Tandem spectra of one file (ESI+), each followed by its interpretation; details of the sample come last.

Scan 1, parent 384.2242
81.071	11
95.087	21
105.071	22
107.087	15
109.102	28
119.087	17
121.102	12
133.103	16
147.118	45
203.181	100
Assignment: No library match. Candidate ion formulas, none certain: C16H34NO9+ (score 0.48, explains 94%). Small ions: 121.102 C9H13+, 109.102 C8H13+, 107.087 C8H11+, 95.087 C7H11+, 81.071 C6H9+. Elutes at 5.4 min.

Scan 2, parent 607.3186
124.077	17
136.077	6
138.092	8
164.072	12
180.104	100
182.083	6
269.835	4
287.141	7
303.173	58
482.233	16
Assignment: C33H43N4O7+; most likely C33H42N4O7 as [M+H]+. No structure assigned. This scan alone may not settle the call. Confidence 0.78. Elutes at 5.4 min.
Fragment ions: m/z 124.077 C7H10NO+; m/z 136.077 C8H10NO+; m/z 138.092 C8H12NO+; m/z 164.072 C9H10NO2+; m/z 180.104 C10H14NO2+; m/z 182.083 C9H12NO3+

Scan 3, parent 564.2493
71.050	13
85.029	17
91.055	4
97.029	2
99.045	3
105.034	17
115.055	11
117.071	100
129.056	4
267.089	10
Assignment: Tentatively CC1OC(OCC2OC(OCC=Cc3ccccc3)C(O)C(O)C2OC(=O)c2ccccc2)C(O)C(O)C1O or a related isomer (C28H34O11, [M+NH4]+). Likely class: Fatty Acyls. Confidence 0.52. Elutes at 5.4 min.
Fragment ions: m/z 71.050 C4H7O+; m/z 85.029 C4H5O2+; m/z 91.055 C7H7+; m/z 105.034 C7H5O+; m/z 115.055 C9H7+; m/z 117.071 C9H9+; m/z 129.056 C6H9O3+; m/z 267.089 C13H15O6+
Structure candidates for C28H34O11 [M+NH4]+, most likely first: CC1OC(OCC2OC(OCC=Cc3ccccc3)C(O)C(O)C2OC(=O)c2ccccc2)C(O)C(O)C1O: 0.24; something else: 0.76

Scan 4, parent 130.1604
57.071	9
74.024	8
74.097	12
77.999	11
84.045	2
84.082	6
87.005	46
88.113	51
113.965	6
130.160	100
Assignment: The ion is C8H20N+. This scan alone may not settle the call. Elutes at 5.4 min.

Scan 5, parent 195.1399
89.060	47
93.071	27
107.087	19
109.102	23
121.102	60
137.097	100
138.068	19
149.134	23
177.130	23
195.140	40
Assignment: The ion is C12H19O2+. This scan alone may not settle the call. Confidence 0.94. Elutes at 5.5 min.
Fragment ions: m/z 93.071 C7H9+; m/z 107.087 C8H11+; m/z 109.102 C8H13+; m/z 121.102 C9H13+; m/z 137.097 C9H13O+; m/z 149.134 C11H17+; m/z 177.130 C12H17O+; m/z 195.140 precursor

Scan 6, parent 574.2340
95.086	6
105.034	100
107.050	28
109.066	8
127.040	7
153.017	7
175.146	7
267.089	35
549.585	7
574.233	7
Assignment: Ion formula probably C29H36NO11+. This scan alone may not settle the call. Confidence 0.88. Elutes at 5.5 min.
Fragment ions: m/z 95.086 C7H11+; m/z 105.034 C7H5O+; m/z 107.050 C7H7O+; m/z 109.066 C7H9O+; m/z 127.040 C6H7O3+; m/z 153.017 C7H5O4+; m/z 574.233 precursor

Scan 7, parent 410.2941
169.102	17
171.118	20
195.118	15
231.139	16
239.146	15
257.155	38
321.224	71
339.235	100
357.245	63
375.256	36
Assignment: Ion formula probably C23H40NO5+. This scan alone may not settle the call. Confidence 0.68. Elutes at 5.5 min.
Fragment ions: m/z 169.102 C13H13+; m/z 171.118 C13H15+; m/z 195.118 C15H15+; m/z 321.224 C23H29O+; m/z 339.235 C23H31O2+; m/z 357.245 C23H33O3+; m/z 375.256 C23H35O4+
Structure candidates for C23H36O5 [M+NH4]+, most likely first: CC(CC(=O)O)C1CCC2C3C(=O)CC4CC(O)CCC4(C)C3CC(O)C12C: 0.30; CC12CCC(O)CC1CC(=O)C1C2CC(O)C2(C)C(CCCC(=O)O)CCC12: 0.03; something else: 0.67

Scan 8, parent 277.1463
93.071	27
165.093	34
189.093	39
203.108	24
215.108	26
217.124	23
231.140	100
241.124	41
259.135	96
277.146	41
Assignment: The ion is C16H21O4+. This scan alone may not settle the call. Confidence 0.93. Elutes at 5.5 min.
Fragment ions: m/z 93.071 C7H9+; m/z 165.093 C10H13O2+; m/z 189.093 C12H13O2+; m/z 203.108 C13H15O2+; m/z 215.108 C14H15O2+; m/z 217.124 C14H17O2+; m/z 231.140 C15H19O2+; m/z 241.124 C16H17O2+; m/z 259.135 C16H19O3+; m/z 277.146 precursor
Structure candidates, most likely first: CC1=C(C)C(=O)C(CCC2(C)CCC(=O)O2)=C(C)C1=O as [M+H]+: 0.09; CC(=CCC1=C(C)C(=O)C(C)=C(C)C1=O)CCC(=O)O as [M+H]+: 0.05; Tocopheronic acid, CC1=C(C)C(=O)C(CCC(C)(O)CCC(=O)O)=C(C)C1=O as [M+H-H2O]+: 0.05; something else: 0.81

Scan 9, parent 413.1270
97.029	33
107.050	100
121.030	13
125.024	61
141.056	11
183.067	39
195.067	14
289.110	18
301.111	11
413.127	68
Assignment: C22H21O8+; most likely C22H20O8 as [M+H]+. No structure assigned. This scan alone may not settle the call. Confidence 0.83. Elutes at 5.6 min.
Fragment ions: m/z 97.029 C5H5O2+; m/z 107.050 C7H7O+; m/z 121.030 C7H5O2+; m/z 125.024 C6H5O3+; m/z 141.056 C7H9O3+; m/z 183.067 C9H11O4+; m/z 195.067 C10H11O4+; m/z 289.110 C16H17O5+; m/z 301.111 C17H17O5+; m/z 413.127 precursor

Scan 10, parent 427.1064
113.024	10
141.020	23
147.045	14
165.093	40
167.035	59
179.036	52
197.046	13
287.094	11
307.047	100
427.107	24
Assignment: C22H19O9+; most likely C22H18O9 as [M+H]+. No structure assigned. Confidence 0.84. Elutes at 5.6 min.
Fragment ions: m/z 113.024 C5H5O3+; m/z 141.020 C6H5O4+; m/z 147.045 C9H7O2+; m/z 165.093 C10H13O2+; m/z 167.035 C8H7O4+; m/z 179.036 C9H7O4+; m/z 197.046 C9H9O5+; m/z 287.094 C16H15O5+; m/z 307.047 C14H11O8+; m/z 427.107 precursor

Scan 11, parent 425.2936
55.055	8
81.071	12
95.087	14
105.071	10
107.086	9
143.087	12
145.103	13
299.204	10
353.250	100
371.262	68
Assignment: C24H41O6+; most likely C24H40O6 as [M+H]+. No structure assigned. This scan alone may not settle the call. Confidence 0.76. Elutes at 5.7 min.
Fragment ions: m/z 55.055 C4H7+; m/z 81.071 C6H9+; m/z 95.087 C7H11+; m/z 105.071 C8H9+; m/z 107.086 C8H11+; m/z 143.087 C11H11+; m/z 145.103 C11H13+; m/z 353.250 C24H33O2+; m/z 371.262 C24H35O3+
Structure candidates for C24H40O6 [M+H]+, most likely first: CC(CCC(=O)O)C1CCC2C3C(O)C(O)C4CC(O)CCC4(C)C3CC(O)C12C: 0.12; CC(CCC(=O)O)C1(O)CCC2C3C(O)CC4CC(O)CCC4(C)C3CC(O)C21C: 0.09; CC(CCC(=O)O)C1C(O)CC2C3C(O)CC4CC(O)CCC4(C)C3CC(O)C21C: 0.06; 1beta-Hydroxycholic acid, CC(CCC(=O)O)C1CCC2C3C(O)CC4CC(O)CC(O)C4(C)C3CC(O)C12C: 0.06; something else: 0.67

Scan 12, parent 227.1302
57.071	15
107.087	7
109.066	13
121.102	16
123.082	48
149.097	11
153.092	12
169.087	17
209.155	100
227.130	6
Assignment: C12H19O4+; most likely C12H18O4 as [M+H]+. No structure assigned. Confidence 0.95. Elutes at 5.7 min.
Fragment ions: m/z 57.071 C4H9+; m/z 107.087 C8H11+; m/z 109.066 C7H9O+; m/z 121.102 C9H13+; m/z 123.082 C8H11O+; m/z 149.097 C10H13O+; m/z 153.092 C9H13O2+; m/z 169.087 C9H13O3+; m/z 227.130 precursor

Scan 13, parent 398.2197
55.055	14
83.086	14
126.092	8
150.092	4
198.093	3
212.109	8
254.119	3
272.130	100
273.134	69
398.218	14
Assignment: Ion formula probably C23H29N2O4+. What was isolated is the M+1 isotope of that ion. Confidence 0.80. Elutes at 5.8 min.

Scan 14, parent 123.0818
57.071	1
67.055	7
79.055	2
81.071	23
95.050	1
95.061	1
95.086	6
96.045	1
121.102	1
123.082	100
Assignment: C8H11O+; most likely C8H10O as [M+H]+. No structure assigned. This scan alone may not settle the call. Confidence 0.80. Elutes at 5.8 min.
Fragment ions: m/z 57.071 C4H9+; m/z 67.055 C5H7+; m/z 79.055 C6H7+; m/z 81.071 C6H9+; m/z 95.050 C6H7O+; m/z 95.086 C7H11+; m/z 123.082 precursor
Structure candidates for C8H10O [M+H]+, most likely first: 4-Ethylphenol, CCc1ccc(O)cc1: 0.10; 1-Phenylethanol, CC(O)c1ccccc1: 0.05; 2-Ethylphenol, CCc1ccccc1O: 0.03; something else: 0.82

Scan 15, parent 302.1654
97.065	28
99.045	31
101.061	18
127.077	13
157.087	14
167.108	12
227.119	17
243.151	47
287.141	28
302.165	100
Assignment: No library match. No formula scored well. Elutes at 5.8 min.

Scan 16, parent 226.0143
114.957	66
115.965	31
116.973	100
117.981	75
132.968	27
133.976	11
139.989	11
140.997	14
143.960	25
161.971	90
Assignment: Reads as inorganic or metal-containing ion. Confidence 0.80. Elutes at 5.8 min.

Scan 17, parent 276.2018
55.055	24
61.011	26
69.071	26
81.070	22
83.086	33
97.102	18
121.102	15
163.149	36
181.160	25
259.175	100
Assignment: Ion formula probably C14H30NO2S+. This scan alone may not settle the call. Confidence 0.70. Elutes at 5.8 min.
Fragment ions: m/z 55.055 C4H7+; m/z 61.011 C2H5S+; m/z 69.071 C5H9+; m/z 81.070 C6H9+; m/z 83.086 C6H11+; m/z 97.102 C7H13+; m/z 121.102 C9H13+; m/z 163.149 C12H19+; m/z 181.160 C12H21O+; m/z 259.175 C14H27O2S+
Structure candidates for C14H26O2S [M+NH4]+, most likely first: CCCCCCCCCC1CC(=O)OCCS1 (in silico): 0.10; something else: 0.90

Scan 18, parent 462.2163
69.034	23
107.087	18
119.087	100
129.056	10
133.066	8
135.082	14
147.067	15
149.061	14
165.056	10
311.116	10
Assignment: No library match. Candidate ion formulas, none certain: C21H36NO8S+ (score 0.25, explains 100%). Small ions: 107.087 C8H11+. Elutes at 5.8 min.

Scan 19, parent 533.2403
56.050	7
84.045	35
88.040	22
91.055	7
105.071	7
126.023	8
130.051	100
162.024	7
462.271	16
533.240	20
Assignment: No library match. No formula scored well. Small ions: 88.040 C3H6NO2+, 84.045 C4H6NO+, 56.050 C3H6N+. Elutes at 5.9 min.

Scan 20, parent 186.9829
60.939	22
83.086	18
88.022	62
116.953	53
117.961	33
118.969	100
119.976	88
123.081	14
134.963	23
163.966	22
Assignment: Reads as inorganic or metal-containing ion. Confidence 0.80. Elutes at 5.9 min.

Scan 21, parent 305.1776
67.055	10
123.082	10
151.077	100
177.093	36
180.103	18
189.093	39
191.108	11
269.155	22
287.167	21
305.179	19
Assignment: Ion formula probably C18H25O4+. This scan alone may not settle the call. Confidence 0.80. Elutes at 5.9 min.
Fragment ions: m/z 67.055 C5H7+; m/z 123.082 C8H11O+; m/z 151.077 C9H11O2+; m/z 177.093 C11H13O2+; m/z 189.093 C12H13O2+; m/z 191.108 C12H15O2+; m/z 269.155 C18H21O2+; m/z 287.167 C18H23O3+

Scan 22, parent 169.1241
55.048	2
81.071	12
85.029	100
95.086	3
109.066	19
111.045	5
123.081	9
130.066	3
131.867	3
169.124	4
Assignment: Ion formula probably C10H17O2+. Confidence 0.74. Elutes at 6.0 min.
Fragment ions: m/z 81.071 C6H9+; m/z 85.029 C4H5O2+; m/z 109.066 C7H9O+; m/z 111.045 C6H7O2+; m/z 123.081 C8H11O+; m/z 169.124 precursor

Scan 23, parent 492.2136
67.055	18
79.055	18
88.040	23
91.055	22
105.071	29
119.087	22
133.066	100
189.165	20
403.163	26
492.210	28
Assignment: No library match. Candidate ion formulas, none certain: C25H35NO7P+ (score 0.13, explains 100%). Small ions: 88.040 C3H6NO2+, 79.055 C6H7+, 67.055 C5H7+. Elutes at 6.0 min.

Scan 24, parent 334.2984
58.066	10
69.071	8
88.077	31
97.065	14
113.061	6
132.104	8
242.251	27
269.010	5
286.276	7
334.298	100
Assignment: Ion formula probably C18H40NO4+. This scan alone may not settle the call. Confidence 0.77. Elutes at 6.1 min.
Fragment ions: m/z 58.066 C3H8N+; m/z 69.071 C5H9+; m/z 88.077 C4H10NO+; m/z 97.065 C6H9O+; m/z 113.061 C6H9O2+; m/z 132.104 C6H14NO2+; m/z 242.251 C15H32NO+; m/z 286.276 C17H36NO2+; m/z 334.298 precursor

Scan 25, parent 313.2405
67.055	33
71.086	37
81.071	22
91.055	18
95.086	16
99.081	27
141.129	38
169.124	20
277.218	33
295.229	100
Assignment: The ion is C18H33O4+. This scan alone may not settle the call. Confidence 0.96. Elutes at 6.1 min.
Fragment ions: m/z 67.055 C5H7+; m/z 71.086 C5H11+; m/z 81.071 C6H9+; m/z 91.055 C7H7+; m/z 95.086 C7H11+; m/z 99.081 C6H11O+; m/z 141.129 C9H17O+; m/z 169.124 C10H17O2+; m/z 277.218 C18H29O2+; m/z 295.229 C18H31O3+
Structure candidates for C18H32O4 [M+H]+, most likely first: CCCCCC(=O)CCCC(=O)CCCCCCCC(=O)O (in silico): 0.07; something else: 0.93

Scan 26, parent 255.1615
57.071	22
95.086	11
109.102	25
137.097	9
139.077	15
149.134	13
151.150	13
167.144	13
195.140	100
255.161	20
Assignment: C14H23O4+; most likely C14H22O4 as [M+H]+. No structure assigned. Confidence 0.90. Elutes at 6.2 min.
Fragment ions: m/z 57.071 C4H9+; m/z 95.086 C7H11+; m/z 109.102 C8H13+; m/z 137.097 C9H13O+; m/z 139.077 C8H11O2+; m/z 149.134 C11H17+; m/z 151.150 C11H19+; m/z 167.144 C11H19O+; m/z 195.140 C12H19O2+; m/z 255.161 precursor

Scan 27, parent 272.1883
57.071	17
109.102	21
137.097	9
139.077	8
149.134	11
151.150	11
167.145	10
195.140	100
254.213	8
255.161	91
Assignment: Ion formula probably C14H26NO4+. This ion alone may not settle the call. Confidence 0.80. Elutes at 6.2 min.
Fragment ions: m/z 57.071 C4H9+; m/z 109.102 C8H13+; m/z 137.097 C9H13O+; m/z 139.077 C8H11O2+; m/z 149.134 C11H17+; m/z 151.150 C11H19+; m/z 167.145 C11H19O+; m/z 195.140 C12H19O2+; m/z 255.161 C14H23O4+

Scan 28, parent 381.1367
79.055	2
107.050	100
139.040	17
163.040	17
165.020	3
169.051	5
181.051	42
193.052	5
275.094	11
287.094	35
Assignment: C22H21O6+; most likely C22H20O6 as [M+H]+. No structure assigned. This scan alone may not settle the call. Confidence 0.92. Elutes at 6.2 min.
Fragment ions: m/z 107.050 C7H7O+; m/z 139.040 C7H7O3+; m/z 163.040 C9H7O3+; m/z 169.051 C8H9O4+; m/z 181.051 C9H9O4+; m/z 193.052 C10H9O4+; m/z 275.094 C15H15O5+; m/z 287.094 C16H15O5+
Structure candidates for C22H20O6 [M+H]+, most likely first: O=C(CCc1ccc(O)cc1)c1c(O)cc(O)c(Cc2ccccc2O)c1O (in silico): 0.16; CC(=O)c1c(O)c(Cc2ccccc2O)c(O)c(Cc2ccccc2O)c1O: 0.04; something else: 0.80

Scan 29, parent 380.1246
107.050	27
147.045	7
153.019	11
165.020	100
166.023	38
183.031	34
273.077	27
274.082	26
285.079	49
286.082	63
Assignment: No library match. Candidate ion formulas, none certain: C16H24NNaO6P+ (score 0.09, explains 93%). Elutes at 6.2 min.

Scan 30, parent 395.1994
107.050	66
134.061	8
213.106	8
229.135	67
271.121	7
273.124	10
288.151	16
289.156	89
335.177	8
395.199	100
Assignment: C23H27N2O4+; most likely C23H26N2O4 as [M+H]+. No structure assigned. Confidence 0.89. Elutes at 6.2 min.
Fragment ions: m/z 107.050 C7H7O+; m/z 134.061 C8H8NO+; m/z 229.135 C14H17N2O+; m/z 273.124 C15H17N2O3+; m/z 335.177 C21H23N2O2+; m/z 395.199 precursor

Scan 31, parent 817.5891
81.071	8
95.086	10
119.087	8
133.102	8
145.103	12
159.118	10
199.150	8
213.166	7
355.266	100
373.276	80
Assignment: Ion formula probably C48H81O10+. This scan alone may not settle the call. Confidence 0.89. Elutes at 6.3 min.
Fragment ions: m/z 81.071 C6H9+; m/z 95.086 C7H11+; m/z 119.087 C9H11+; m/z 133.102 C10H13+; m/z 145.103 C11H13+; m/z 159.118 C12H15+; m/z 199.150 C15H19+; m/z 213.166 C16H21+; m/z 355.266 C24H35O2+; m/z 373.276 C24H37O3+
Structure candidates for C24H40O5 [2M+H]+, most likely first: cholic acid, CC(CCC(=O)O)C1CCC2C3C(O)CC4CC(O)CCC4(C)C3CC(O)C12C: 0.30; something else: 0.70

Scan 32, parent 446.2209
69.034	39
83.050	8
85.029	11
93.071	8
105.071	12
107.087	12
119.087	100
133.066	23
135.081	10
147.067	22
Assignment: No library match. Candidate ion formulas, none certain: C21H36NO7S+ (score 0.25, explains 97%); C24H32NO7+ (score 0.10, explains 97%). Small ions: 107.087 C8H11+, 93.071 C7H9+, 85.029 C4H5O2+. Elutes at 6.3 min.

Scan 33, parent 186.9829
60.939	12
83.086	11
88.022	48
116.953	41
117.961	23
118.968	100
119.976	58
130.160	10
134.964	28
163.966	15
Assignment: Reads as inorganic or metal-containing ion. Confidence 0.80. Elutes at 6.3 min.

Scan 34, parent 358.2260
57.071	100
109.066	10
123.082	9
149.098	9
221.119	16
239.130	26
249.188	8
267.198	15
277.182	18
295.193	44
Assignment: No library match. Candidate ion formulas, none certain: C18H32NO6+ (score 0.12, explains 84%). Small ions: 57.071 C4H9+. Elutes at 6.3 min.

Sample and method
Organism: Mus musculus
Instrument: Q Exactive
Study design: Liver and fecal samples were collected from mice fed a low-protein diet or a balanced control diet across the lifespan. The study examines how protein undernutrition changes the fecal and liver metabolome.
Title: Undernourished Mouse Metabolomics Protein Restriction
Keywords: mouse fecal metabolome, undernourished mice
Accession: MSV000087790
